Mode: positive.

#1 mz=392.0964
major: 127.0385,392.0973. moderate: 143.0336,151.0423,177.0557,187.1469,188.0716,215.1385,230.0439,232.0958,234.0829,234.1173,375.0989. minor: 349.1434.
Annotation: Tentative composition C16H19NNaO9+. A better scan would help confirm this. Eluted at 67 s.

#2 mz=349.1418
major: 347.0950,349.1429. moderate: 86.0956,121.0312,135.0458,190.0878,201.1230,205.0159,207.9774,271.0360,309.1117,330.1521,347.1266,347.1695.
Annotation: Unassigned. Eluted at 64 s.

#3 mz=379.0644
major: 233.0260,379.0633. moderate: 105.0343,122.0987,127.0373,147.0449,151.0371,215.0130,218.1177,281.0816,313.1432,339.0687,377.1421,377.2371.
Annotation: Tentative composition C15H16NaO10+. Eluted at 60 s.

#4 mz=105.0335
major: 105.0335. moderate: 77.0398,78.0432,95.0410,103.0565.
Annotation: Composition C7H5O+; not identified further. A better scan would help confirm this. Eluted at 66 s.

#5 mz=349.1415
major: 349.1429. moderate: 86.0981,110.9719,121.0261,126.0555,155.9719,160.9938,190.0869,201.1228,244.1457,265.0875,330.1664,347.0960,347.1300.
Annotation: By mass alone: 126.0555 C6H8NO2+. Eluted at 63 s.

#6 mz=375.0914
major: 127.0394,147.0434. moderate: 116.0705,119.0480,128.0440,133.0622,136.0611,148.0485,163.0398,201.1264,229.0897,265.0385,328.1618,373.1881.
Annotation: By mass alone: 127.0394 C6H7O3+, 116.0705 C5H10NO2+. Eluted at 59 s.

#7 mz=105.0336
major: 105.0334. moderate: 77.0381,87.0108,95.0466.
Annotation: Composition C7H5O+; not identified further. A better scan would help confirm this. Eluted at 67 s.
Possible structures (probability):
  hept-2-en-4,6-diynal, C#CC#CC=CC=O as [M+H]+ (34%)
  bicyclo[4.1.0]hepta-1,3,5-trien-7-one, O=c1c2ccccc12 as [M+H]+ (5%)
  4-hydroxybenzaldehyde, O=Cc1ccc(O)cc1 as [M+H-H2O]+ (3%)
  2-Hydroxybenzaldehyde, O=Cc1ccccc1O as [M+H-H2O]+ (3%)
  not listed (55%)
Peak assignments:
  77.0381 = C6H5+
  105.0334 = C7H5O+ precursor

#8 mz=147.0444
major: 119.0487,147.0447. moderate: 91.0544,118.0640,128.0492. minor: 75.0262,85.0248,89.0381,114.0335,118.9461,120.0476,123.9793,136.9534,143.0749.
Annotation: Composition C9H7O2+; not identified further. A better scan would help confirm this. Eluted at 67 s.
Peak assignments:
  89.0381 = C7H5+
  91.0544 = C7H7+
  119.0487 = C8H7O+
  147.0447 = C9H7O2+ precursor

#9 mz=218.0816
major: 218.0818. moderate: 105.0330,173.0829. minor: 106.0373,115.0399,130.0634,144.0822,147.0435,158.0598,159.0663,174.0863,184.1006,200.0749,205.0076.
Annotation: Likely formula C12H11NO3 ([M+H]+, ion C12H12NO3+). Eluted at 74 s.

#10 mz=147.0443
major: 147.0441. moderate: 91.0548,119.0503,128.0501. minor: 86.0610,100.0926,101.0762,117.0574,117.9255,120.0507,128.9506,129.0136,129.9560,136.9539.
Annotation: Composition C9H7O2+; not identified further. A better scan would help confirm this. Eluted at 68 s.

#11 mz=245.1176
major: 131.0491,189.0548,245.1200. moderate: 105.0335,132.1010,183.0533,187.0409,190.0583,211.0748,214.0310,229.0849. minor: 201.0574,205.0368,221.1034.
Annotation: Neutral losses: C4H8 to 189.0548. Tentative formulas, best first: C15H17O3+ (score 0.25, explains 31%). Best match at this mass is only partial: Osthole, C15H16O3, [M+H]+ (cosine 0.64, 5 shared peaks). Eluted at 66 s.

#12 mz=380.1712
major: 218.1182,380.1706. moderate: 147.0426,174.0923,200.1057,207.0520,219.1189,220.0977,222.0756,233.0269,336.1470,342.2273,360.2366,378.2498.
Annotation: Likely formula C19H25NO7 ([M+H]+, ion C19H26NO7+). Eluted at 85 s.
Peak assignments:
  174.0923 = C11H12NO+
  207.0520 = C10H9NO4+•
  218.1182 = C13H16NO2+
  220.0977 = C12H14NO3+
  222.0756 = C11H12NO4+
  380.1706 = C19H26NO7+ precursor

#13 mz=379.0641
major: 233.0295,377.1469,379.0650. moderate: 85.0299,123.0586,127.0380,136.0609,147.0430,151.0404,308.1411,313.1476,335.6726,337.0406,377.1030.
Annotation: Tentative composition C15H16NaO10+. A better scan would help confirm this. Eluted at 59 s.

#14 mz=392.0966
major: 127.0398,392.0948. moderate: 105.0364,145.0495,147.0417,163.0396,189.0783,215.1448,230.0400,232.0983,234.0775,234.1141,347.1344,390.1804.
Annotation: Tentative composition C16H19NNaO9+. A better scan would help confirm this. Eluted at 69 s.
Peak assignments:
  127.0398 = C6H7O3+
  145.0495 = C6H9O4+
  147.0417 = C7H8NaO2+
  163.0396 = C9H7O3+
  189.0783 = C11H11NO2+•
  392.0948 = C16H19NNaO9+ precursor

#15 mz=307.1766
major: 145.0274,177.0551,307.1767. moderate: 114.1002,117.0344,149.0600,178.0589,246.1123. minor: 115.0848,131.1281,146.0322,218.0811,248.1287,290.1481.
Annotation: Likely Feruloyl agmatine, COc1cc(C=CC(=O)NCCCCNC(=N)N)ccc1O (C15H22N4O3, [M+H]+). Likely class: Cinnamic acids and derivatives. Eluted at 98 s.
Possible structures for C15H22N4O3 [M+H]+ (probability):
  Feruloyl agmatine, COc1cc(C=CC(=O)NCCCCNC(=N)N)ccc1O (83%)
  not listed (17%)
Peak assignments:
  117.0344 = C8H5O+
  149.0600 = C9H9O2+ from *C=Cc1ccc(O)c(OC)c1
  177.0551 = C10H9O3+ feruloyl acylium
  246.1123 = C14H16NO3+
  248.1287 = C14H18NO3+ from *CCCCNC(=O)C=Cc1ccc(O)c(OC)c1
  307.1767 = C15H23N4O3+ precursor

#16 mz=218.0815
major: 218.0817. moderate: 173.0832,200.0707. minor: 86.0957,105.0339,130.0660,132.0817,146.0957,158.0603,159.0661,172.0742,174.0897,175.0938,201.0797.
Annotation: [M+H]+ of C12H11NO3; best candidate, uncertain: 2-(1-methyl-4-oxoquinolin-2-yl)acetic acid, Cn1c(CC(=O)O)cc(=O)c2ccccc21. Likely class: Quinolines and derivatives. Eluted at 88 s.
Possible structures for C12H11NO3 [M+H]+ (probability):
  2-(1-methyl-4-oxoquinolin-2-yl)acetic acid, Cn1c(CC(=O)O)cc(=O)c2ccccc21 (56%)
  2-(1-methyl-2-oxoquinolin-4-yl)acetic acid, Cn1c(=O)cc(CC(=O)O)c2ccccc21 (6%)
  not listed (38%)
Peak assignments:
  105.0339 = C7H5O+
  130.0660 = C9H8N+
  158.0603 = C10H8NO+
  173.0832 = C11H11NO+•
  200.0707 = C12H10NO2+
  218.0817 = C12H12NO3+ precursor

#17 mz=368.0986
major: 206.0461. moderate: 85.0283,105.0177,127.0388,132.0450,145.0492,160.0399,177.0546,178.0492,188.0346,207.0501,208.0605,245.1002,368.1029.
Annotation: Likely formula C16H17NO9 ([M+H]+, ion C16H18NO9+). Eluted at 75 s.

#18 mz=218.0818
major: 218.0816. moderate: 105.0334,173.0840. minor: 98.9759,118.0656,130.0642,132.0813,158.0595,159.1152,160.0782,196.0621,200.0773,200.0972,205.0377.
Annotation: Tentative composition C12H12NO3+. Eluted at 72 s.
Peak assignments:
  105.0334 = C7H5O+
  118.0656 = C8H8N+
  130.0642 = C9H8N+
  132.0813 = C9H10N+
  158.0595 = C10H8NO+
  173.0840 = C11H11NO+•
  218.0816 = C12H12NO3+ precursor

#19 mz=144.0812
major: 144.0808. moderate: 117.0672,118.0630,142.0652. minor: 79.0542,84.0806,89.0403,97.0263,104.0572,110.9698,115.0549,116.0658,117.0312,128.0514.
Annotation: Composition C10H10N+; not identified further. A better scan would help confirm this. Eluted at 74 s.

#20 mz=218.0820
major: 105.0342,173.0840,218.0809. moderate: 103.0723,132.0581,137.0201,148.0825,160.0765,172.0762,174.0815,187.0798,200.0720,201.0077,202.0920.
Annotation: Composition C12H12NO3+; not identified further. A better scan would help confirm this. Eluted at 60 s.

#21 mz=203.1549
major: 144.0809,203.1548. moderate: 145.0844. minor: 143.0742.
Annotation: Composition C13H19N2+; not identified further. Likely class: Indoles and derivatives. A better scan would help confirm this. Eluted at 83 s.
Peak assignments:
  144.0809 = C10H10N+
  203.1548 = C13H19N2+ precursor

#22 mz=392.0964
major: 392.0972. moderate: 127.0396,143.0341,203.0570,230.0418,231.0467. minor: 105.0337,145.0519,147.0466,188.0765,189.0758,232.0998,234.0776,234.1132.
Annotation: Tentative composition C16H19NNaO9+. A better scan would help confirm this. Eluted at 68 s.

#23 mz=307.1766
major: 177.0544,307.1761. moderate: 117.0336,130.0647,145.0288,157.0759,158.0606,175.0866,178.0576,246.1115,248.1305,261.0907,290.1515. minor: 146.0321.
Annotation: [M+H]+ of C15H22N4O3; probably Feruloyl agmatine, COc1cc(C=CC(=O)NCCCCNC(=N)N)ccc1O or a near isomer. Likely class: Cinnamic acids and derivatives. Eluted at 97 s.
Possible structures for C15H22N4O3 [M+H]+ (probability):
  Feruloyl agmatine, COc1cc(C=CC(=O)NCCCCNC(=N)N)ccc1O (13%)
  not listed (87%)
Peak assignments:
  117.0336 = C8H5O+
  130.0647 = C9H8N+
  145.0288 = C9H5O2+
  157.0759 = C10H9N2+
  158.0606 = C10H8NO+
  175.0866 = C10H11N2O+
  177.0544 = C10H9O3+
  246.1115 = C12H14N4O2+•
  307.1761 = C15H23N4O3+ precursor

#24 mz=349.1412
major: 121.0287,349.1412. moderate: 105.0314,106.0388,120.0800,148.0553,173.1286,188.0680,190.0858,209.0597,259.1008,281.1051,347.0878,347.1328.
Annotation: By mass alone: 173.1286 C8H17N2O2+. Eluted at 62 s.

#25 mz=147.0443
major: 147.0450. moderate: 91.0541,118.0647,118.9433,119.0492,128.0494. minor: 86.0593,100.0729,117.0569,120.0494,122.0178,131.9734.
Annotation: Composition C9H7O2+; not identified further. A better scan would help confirm this. Eluted at 66 s.
Peak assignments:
  91.0541 = C7H7+
  119.0492 = C8H7O+
  147.0450 = C9H7O2+ precursor

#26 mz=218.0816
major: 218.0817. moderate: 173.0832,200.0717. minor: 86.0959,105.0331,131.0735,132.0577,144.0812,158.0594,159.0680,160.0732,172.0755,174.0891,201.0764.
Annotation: [M+H]+ of C12H11NO3; best candidate, uncertain: 2-(1-methyl-4-oxoquinolin-2-yl)acetic acid, Cn1c(CC(=O)O)cc(=O)c2ccccc21. Likely class: Quinolines and derivatives. Eluted at 89 s.
Possible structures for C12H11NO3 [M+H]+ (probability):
  2-(1-methyl-4-oxoquinolin-2-yl)acetic acid, Cn1c(CC(=O)O)cc(=O)c2ccccc21 (56%)
  2-(1-methyl-2-oxoquinolin-4-yl)acetic acid, Cn1c(=O)cc(CC(=O)O)c2ccccc21 (6%)
  not listed (38%)
Peak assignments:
  105.0331 = C7H5O+
  144.0812 = C10H10N+
  158.0594 = C10H8NO+
  159.0680 = C10H9NO+•
  172.0755 = C11H10NO+
  173.0832 = C11H11NO+•
  200.0717 = C12H10NO2+
  218.0817 = C12H12NO3+ precursor

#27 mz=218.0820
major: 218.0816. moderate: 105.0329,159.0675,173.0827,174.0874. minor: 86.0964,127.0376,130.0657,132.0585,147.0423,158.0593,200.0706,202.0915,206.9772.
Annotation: Tentative composition C12H12NO3+. Eluted at 73 s.

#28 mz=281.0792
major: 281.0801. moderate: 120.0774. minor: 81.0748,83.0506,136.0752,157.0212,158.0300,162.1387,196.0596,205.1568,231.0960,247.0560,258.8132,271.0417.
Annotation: Tentative composition C15H14NaO4+. A better scan would help confirm this. Eluted at 63 s.

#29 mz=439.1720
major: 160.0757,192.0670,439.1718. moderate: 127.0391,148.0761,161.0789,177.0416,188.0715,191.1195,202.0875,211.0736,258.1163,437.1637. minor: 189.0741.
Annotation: Likely formula C20H26N2O9 ([M+H]+, ion C20H27N2O9+). A better scan would help confirm this. Eluted at 76 s.
Possible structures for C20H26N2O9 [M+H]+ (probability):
  CNCCc1c[nH]c2ccc(OC3OC(COC(=O)CC(=O)O)C(O)C(O)C3O)cc12 (in silico) (16%)
  not listed (84%)
Peak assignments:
  127.0391 = C6H7O3+
  148.0761 = C9H10NO+
  160.0757 = C10H10NO+
  177.0416 = C9H7NO3+•
  188.0715 = C11H10NO2+
  439.1718 = C20H27N2O9+ precursor

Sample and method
Sample origin: Citrus sinensis
Instrument: maXis 4G
Preparation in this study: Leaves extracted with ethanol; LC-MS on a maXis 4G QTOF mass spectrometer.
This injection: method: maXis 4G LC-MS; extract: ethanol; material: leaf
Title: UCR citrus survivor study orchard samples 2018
